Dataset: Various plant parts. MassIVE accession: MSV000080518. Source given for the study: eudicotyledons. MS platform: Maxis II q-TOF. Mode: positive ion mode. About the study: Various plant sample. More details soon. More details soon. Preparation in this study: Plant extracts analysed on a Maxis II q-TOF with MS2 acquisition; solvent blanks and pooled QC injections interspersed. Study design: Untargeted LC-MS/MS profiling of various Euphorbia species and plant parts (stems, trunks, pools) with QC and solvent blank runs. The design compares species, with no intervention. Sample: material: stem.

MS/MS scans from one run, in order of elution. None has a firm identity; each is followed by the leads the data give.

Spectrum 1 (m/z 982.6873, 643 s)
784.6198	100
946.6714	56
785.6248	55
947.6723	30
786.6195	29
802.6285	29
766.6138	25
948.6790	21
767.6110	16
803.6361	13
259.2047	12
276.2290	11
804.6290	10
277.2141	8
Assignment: Neutral losses: 2 H2O to 946.6714, C6H12O6 to 802.6285.

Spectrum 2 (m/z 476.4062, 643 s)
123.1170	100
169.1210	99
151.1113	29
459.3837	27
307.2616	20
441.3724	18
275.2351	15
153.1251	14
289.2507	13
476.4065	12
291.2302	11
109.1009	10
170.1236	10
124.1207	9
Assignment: Ion formula probably C30H54NO3+. (p = 0.63).
Peak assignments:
109.1009 C8H13+
123.1170 C9H15+
151.1113 C10H15O+
169.1210 C10H17O2+
275.2351 C19H31O+
289.2507 C20H33O+ (C10H21NO2 lost)
291.2302 C19H31O2+ (C11H23NO lost)
307.2616 C20H35O2+ (C10H19NO lost)
441.3724 C30H49O2+ (H2O + NH3 lost)
459.3837 C30H51O3+ (NH3 lost)
476.4065 C30H54NO3+ (precursor)

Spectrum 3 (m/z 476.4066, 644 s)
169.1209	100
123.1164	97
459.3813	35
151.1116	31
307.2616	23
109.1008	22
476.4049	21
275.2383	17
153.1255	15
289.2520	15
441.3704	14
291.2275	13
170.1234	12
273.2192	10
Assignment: Ion formula probably C30H54NO3+. (p = 0.63).
Peak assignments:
109.1008 C8H13+
123.1164 C9H15+
151.1116 C10H15O+
153.1255 C10H17O+
169.1209 C10H17O2+
273.2192 C19H29O+
275.2383 C19H31O+
289.2520 C20H33O+ (C10H21NO2 lost)
307.2616 C20H35O2+ (C10H19NO lost)
441.3704 C30H49O2+ (H2O + NH3 lost)
459.3813 C30H51O3+ (NH3 lost)
476.4049 C30H54NO3+ (precursor)

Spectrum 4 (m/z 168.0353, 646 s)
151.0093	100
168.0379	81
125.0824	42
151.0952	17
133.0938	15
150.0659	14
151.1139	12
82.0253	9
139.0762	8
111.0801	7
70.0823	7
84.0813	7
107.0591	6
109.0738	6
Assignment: Neutral losses: NH3 to 151.0093.

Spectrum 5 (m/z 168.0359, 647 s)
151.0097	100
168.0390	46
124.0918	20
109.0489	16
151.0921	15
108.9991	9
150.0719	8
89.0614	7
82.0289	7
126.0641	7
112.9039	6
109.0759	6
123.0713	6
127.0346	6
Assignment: Neutral losses: NH3 to 151.0097. Small ions: 89.0614 C4H9O2+. Formula candidates: C4H7N3NaO3+, score 0.19.

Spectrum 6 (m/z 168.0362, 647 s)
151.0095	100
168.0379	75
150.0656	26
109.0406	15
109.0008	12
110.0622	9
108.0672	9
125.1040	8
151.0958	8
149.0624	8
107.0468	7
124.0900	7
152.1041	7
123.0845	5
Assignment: Neutral losses: NH3 to 151.0095. Formula candidates: C4H7N3NaO3+, score 0.13.

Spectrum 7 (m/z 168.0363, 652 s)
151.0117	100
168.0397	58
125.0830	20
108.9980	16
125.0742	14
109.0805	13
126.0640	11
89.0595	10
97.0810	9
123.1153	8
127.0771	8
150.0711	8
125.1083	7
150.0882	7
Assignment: No confident match or formula.

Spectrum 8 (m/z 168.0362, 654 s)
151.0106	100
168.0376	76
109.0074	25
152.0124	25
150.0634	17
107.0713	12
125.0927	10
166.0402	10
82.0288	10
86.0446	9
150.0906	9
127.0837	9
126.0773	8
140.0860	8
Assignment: Neutral losses: NH3 to 151.0106.
